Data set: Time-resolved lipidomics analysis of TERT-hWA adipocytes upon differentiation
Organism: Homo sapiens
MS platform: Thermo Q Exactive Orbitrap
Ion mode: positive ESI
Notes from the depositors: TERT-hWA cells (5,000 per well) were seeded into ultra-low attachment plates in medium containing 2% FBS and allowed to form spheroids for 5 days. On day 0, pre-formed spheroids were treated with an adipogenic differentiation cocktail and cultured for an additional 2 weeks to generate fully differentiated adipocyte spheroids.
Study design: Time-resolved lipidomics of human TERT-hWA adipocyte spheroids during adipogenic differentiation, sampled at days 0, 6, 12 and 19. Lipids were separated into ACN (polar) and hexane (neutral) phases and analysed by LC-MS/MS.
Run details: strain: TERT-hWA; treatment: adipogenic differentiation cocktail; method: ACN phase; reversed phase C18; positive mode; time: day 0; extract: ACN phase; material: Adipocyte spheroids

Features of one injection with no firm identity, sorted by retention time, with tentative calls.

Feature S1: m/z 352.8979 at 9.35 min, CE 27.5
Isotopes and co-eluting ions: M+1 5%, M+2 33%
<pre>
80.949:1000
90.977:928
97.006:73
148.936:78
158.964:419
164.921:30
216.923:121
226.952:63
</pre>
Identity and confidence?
Likely inorganic or metal-containing ion. Confidence 0.80.

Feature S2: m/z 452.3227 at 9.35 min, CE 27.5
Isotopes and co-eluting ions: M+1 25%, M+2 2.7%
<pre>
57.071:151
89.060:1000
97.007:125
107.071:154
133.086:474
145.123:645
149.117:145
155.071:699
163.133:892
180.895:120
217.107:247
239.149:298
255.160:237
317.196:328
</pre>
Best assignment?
Likely Bis[2-(2-butoxyethoxy)ethyl] hexandioate, CCCCOCCOCCOC(=O)CCCCC(=O)OCCOCCOCCCC (C22H42O8, [M+NH4]+). Confidence 0.71.
Possible structures for C22H42O8 [M+NH4]+ (probability): Bis[2-(2-butoxyethoxy)ethyl] hexandioate, CCCCOCCOCCOC(=O)CCCCC(=O)OCCOCCOCCCC (71%); something else (29%)
Peak assignments: 239.149 = C10H23O6+; 217.107 = C10H17O5+; 163.133 = C8H19O3+; 155.071 = C8H11O3+; 149.117 = C7H17O3+; 145.123 = C8H17O2+; 133.086 = C6H13O3+; 107.071 = C4H11O3+; 89.060 = C4H9O2+; 57.071 = C4H9+

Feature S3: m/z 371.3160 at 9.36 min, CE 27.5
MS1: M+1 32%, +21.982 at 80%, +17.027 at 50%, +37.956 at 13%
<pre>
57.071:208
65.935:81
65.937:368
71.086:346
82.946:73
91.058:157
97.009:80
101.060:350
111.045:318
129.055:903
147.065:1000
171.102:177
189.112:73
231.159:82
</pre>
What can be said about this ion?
[M+H]+ of C22H42O4; best candidate, uncertain: Di(2-ethylhexyl) adipate, CCCCC(CC)COC(=O)CCCCC(=O)OCC(CC)CCCC. Confidence 0.66.
Possible structures for C22H42O4 [M+H]+ (probability): Di(2-ethylhexyl) adipate, CCCCC(CC)COC(=O)CCCCC(=O)OCC(CC)CCCC (66%); Dioctyl adipate, CCCCCCCCOC(=O)CCCCC(=O)OCCCCCCCC (8%); something else (26%)
Peak assignments: 231.159 = C12H23O4+; 189.112 = C9H17O4+; 171.102 = C9H15O3+; 147.065 = C6H11O4+; 129.055 = C6H9O3+; 111.045 = C6H7O2+; 101.060 = C5H9O2+; 71.086 = C5H11+; 57.071 = C4H9+

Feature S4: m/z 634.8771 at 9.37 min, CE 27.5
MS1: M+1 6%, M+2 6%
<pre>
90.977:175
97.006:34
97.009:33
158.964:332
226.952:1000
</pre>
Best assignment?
Likely inorganic or metal-containing ion. Confidence 0.80.

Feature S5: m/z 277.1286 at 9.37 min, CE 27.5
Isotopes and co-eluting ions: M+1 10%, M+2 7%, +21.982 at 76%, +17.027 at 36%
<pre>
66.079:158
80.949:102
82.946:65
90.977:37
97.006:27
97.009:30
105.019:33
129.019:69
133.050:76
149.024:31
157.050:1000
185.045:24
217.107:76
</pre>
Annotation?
Likely Triethyl citrate, CCOC(=O)CC(O)(CC(=O)OCC)C(=O)OCC (C12H20O7, [M+H]+). Class: Carboxylic acids and derivatives. Confidence 0.86.
Possible structures for C12H20O7 [M+H]+ (probability): Triethyl citrate, CCOC(=O)CC(O)(CC(=O)OCC)C(=O)OCC (86%); something else (14%)
Peak assignments: 217.107 = C10H17O5+ loss of C2H4O2; 157.050 = C7H9O4+; 133.050 = C5H9O4+; 129.019 = C5H5O4+

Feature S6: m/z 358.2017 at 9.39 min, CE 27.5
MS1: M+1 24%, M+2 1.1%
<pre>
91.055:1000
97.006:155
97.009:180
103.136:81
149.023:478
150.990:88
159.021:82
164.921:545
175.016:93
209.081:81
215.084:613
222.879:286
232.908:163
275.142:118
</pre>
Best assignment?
Ion formula probably C21H28NO4+. This spectrum alone may not be enough to confirm it. Some main peaks are unassigned, so the spectrum may be mixed.

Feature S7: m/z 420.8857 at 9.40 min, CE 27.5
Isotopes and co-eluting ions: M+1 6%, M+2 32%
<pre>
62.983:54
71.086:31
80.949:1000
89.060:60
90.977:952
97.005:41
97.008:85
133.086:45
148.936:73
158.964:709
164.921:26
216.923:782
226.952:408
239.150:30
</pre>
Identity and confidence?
Likely inorganic or metal-containing ion. Confidence 0.80.

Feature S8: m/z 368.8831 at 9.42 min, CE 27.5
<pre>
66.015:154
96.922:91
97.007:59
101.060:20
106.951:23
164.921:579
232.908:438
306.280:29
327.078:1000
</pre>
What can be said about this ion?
Likely inorganic or metal-containing ion. Confidence 0.80. The spectrum may be mixed.

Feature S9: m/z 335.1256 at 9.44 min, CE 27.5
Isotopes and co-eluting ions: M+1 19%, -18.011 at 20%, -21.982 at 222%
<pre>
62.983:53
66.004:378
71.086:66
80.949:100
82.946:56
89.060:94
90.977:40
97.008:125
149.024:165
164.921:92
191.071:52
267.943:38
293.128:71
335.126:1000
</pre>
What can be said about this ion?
Composition C19H20NaO4+; not identified further. Another ion of the same compound would help confirm this.

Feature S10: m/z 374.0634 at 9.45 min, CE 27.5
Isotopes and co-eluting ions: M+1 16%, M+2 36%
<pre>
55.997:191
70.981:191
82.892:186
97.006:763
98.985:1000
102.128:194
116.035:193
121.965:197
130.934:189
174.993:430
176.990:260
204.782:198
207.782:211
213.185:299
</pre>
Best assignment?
Likely inorganic or metal-containing ion. A better scan would help confirm this. Confidence 0.78.

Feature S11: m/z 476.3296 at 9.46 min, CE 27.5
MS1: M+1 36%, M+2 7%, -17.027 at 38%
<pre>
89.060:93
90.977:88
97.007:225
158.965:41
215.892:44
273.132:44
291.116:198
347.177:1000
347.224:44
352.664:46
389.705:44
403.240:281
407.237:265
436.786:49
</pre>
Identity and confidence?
Tentative formulas, best first: C28H47NO3P+, score 0.19. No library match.

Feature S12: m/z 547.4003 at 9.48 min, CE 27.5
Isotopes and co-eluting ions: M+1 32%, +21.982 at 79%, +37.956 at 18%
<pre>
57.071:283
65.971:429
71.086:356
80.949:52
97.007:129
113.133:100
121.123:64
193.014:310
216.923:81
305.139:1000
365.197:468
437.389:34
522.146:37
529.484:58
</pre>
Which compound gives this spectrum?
[M+H]+ of C33H54O6; probably Tris(2-ethylhexyl)trimellitate, CCCCC(CC)COC(=O)c1ccc(C(=O)OCC(CC)CCCC)c(C(=O)OCC(CC)CCCC)c1 or a near isomer. Class: Benzene and substituted derivatives. Confidence 0.81.
Possible structures for C33H54O6 [M+H]+ (probability): Tris(2-ethylhexyl)trimellitate, CCCCC(CC)COC(=O)c1ccc(C(=O)OCC(CC)CCCC)c(C(=O)OCC(CC)CCCC)c1 (34%); trioctyl benzene-1,2,4-tricarboxylate, CCCCCCCCOC(=O)c1ccc(C(=O)OCCCCCCCC)c(C(=O)OCCCCCCCC)c1 (17%); tris(6-methylheptyl) benzene-1,2,4-tricarboxylate, CC(C)CCCCCOC(=O)c1ccc(C(=O)OCCCCCC(C)C)c(C(=O)OCCCCCC(C)C)c1 (12%); tris(6-methylheptyl) benzene-1,3,5-tricarboxylate, CC(C)CCCCCOC(=O)c1cc(C(=O)OCCCCCC(C)C)cc(C(=O)OCCCCCC(C)C)c1 (4%); something else (33%)
Peak assignments: 365.197 = C20H29O6+; 305.139 = C17H21O5+; 193.014 = C9H5O5+; 113.133 = C8H17+; 71.086 = C5H11+; 57.071 = C4H9+

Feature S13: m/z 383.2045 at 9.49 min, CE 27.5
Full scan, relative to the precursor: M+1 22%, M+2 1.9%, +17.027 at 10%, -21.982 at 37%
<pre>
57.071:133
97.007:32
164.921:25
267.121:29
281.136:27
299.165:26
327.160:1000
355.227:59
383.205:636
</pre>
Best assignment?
Composition C18H32NaO7+; not identified further.

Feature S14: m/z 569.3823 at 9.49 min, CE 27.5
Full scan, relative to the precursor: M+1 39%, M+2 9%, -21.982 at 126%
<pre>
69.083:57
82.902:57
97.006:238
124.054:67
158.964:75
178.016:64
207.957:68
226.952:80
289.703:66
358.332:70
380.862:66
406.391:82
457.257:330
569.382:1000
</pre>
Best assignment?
Composition C33H54NaO6+; not identified further. Another ion of the same compound would help confirm this.

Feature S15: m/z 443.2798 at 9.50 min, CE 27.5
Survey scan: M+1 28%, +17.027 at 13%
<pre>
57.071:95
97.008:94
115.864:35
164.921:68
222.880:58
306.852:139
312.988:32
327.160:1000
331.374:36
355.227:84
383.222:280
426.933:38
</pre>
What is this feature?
Tentative formulas, best first: C27H39O5+, score 0.75. Under C27H39O5+: peaks explained: 383.222 C24H31O4+, 355.227 C23H31O3+, 327.160 C20H23O4+, 57.071 C4H9+. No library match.

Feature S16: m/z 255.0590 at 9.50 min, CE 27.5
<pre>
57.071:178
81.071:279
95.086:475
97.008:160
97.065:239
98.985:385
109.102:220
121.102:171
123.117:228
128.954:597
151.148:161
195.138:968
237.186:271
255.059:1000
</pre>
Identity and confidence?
Formula: undetermined. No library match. The spectrum may be mixed.

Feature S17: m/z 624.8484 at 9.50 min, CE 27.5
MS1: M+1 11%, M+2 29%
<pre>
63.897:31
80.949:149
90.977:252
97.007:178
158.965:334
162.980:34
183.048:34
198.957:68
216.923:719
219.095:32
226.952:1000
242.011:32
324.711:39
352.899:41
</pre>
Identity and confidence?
Likely inorganic or metal-containing ion. Confidence 0.80.

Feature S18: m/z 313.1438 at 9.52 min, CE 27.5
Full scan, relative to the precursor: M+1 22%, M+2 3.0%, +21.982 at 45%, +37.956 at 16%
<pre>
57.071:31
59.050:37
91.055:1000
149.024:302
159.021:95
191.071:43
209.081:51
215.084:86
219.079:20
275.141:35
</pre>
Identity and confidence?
[M+H]+ of C19H20O4; probably Benzyl butyl phthalate, CCCCOC(=O)c1ccccc1C(=O)OCc1ccccc1 or a near isomer. Class: Benzene and substituted derivatives. Confidence 0.83.
Possible structures for C19H20O4 [M+H]+ (probability): Benzyl butyl phthalate, CCCCOC(=O)c1ccccc1C(=O)OCc1ccccc1 (83%); something else (17%)
Peak assignments: 209.081 = C11H13O4+; 191.071 = C11H11O3+; 149.024 = C8H5O3+; 91.055 = C7H7+

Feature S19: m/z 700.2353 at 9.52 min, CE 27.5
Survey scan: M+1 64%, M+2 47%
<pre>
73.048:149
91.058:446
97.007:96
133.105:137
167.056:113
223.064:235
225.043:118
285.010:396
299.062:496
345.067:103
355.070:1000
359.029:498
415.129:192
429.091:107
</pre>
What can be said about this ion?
Likely siloxane background ion. Confidence 0.95.

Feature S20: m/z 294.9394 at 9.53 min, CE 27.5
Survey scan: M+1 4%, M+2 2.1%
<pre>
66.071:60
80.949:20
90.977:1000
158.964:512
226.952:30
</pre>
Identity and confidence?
Likely inorganic or metal-containing ion. Confidence 0.80.

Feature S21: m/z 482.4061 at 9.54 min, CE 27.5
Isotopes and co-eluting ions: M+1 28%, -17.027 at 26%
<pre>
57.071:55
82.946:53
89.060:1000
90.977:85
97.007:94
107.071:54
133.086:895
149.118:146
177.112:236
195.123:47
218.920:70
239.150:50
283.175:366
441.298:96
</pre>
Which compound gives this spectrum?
C25H56NO7+; most likely C25H52O7 as [M+NH4]+. No structure assigned. Class: Organooxygen compounds. Confidence 0.90.
Possible structures for C25H52O7 [M+NH4]+ (probability): CCCCCCCCCCCCCOCCOCCOCCOCCOCCOCCO (27%); CCCCCCCCCCCC(C)OCCOCCOCCOCCOCCOCCO (in silico) (8%); something else (65%)
Peak assignments: 283.175 = C12H27O7+; 239.150 = C10H23O6+; 195.123 = C8H19O5+; 149.118 = C7H17O3+; 107.071 = C4H11O3+; 57.071 = C4H9+

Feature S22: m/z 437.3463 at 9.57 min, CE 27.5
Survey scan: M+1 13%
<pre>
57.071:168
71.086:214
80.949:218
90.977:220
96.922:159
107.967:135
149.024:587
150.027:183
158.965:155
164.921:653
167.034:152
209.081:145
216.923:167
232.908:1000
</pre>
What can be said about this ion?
Composition C26H46NO4+; not identified further. What was isolated is the M+1 isotope of that ion.

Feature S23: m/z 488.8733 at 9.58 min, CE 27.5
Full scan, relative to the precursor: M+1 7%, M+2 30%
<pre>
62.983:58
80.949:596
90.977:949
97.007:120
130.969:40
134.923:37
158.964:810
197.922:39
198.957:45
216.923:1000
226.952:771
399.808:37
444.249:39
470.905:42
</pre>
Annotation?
Likely inorganic or metal-containing ion. Confidence 0.80.

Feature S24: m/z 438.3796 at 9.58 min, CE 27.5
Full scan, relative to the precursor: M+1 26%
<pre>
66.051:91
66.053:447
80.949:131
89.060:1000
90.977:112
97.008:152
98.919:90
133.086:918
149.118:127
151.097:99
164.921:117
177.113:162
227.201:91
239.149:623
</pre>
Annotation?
C23H52NO6+; most likely C23H48O6 as [M+NH4]+. No structure assigned. Class: Organooxygen compounds. Confidence 0.84.
Possible structures for C23H48O6 [M+NH4]+ (probability): 2-[2-[2-[2-(2-tridecoxyethoxy)ethoxy]ethoxy]ethoxy]ethanol, CCCCCCCCCCCCCOCCOCCOCCOCCOCCO (20%); CCCCCCCCCCCC(C)OCCOCCOCCOCCOCCO (in silico) (8%); something else (72%)
Peak assignments: 239.149 = C10H23O6+; 227.201 = C14H27O2+; 151.097 = C6H15O4+; 149.118 = C7H17O3+

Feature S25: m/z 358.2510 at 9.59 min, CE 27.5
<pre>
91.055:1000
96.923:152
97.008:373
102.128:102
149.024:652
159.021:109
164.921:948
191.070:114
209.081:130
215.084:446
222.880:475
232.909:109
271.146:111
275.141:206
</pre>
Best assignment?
By mass alone: 102.128 C6H16N+, 91.055 C7H7+. Formula: undetermined. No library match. The spectrum may be mixed.

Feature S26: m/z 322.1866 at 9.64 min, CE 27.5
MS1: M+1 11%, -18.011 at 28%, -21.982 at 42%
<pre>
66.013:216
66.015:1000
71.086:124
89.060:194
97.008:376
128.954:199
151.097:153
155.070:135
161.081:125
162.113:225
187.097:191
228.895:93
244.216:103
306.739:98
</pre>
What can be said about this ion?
Ion formula probably C14H28NO7+. This spectrum alone may not be enough to confirm it. Some main peaks are unassigned, so the spectrum may be mixed.

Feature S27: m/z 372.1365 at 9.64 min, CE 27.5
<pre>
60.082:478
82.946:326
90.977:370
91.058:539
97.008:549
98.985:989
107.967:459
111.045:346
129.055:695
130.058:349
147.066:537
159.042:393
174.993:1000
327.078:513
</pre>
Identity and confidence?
Precursor loses C2H7N to 327.078. By mass alone: 147.066 C6H11O4+, 129.055 C6H9O3+, 111.045 C6H7O2+. Formula: undetermined. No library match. The spectrum may be mixed.

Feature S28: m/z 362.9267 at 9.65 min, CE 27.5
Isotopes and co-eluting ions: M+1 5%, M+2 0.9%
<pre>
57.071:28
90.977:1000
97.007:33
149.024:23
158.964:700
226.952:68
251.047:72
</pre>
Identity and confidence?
Probably not a sample metabolite as such: salt cluster ion, C5H5O10Na6+. Confidence 0.94.

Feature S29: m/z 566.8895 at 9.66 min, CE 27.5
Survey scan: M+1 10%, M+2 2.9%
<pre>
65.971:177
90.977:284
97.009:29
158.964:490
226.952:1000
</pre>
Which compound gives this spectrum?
Likely inorganic or metal-containing ion. Confidence 0.80.
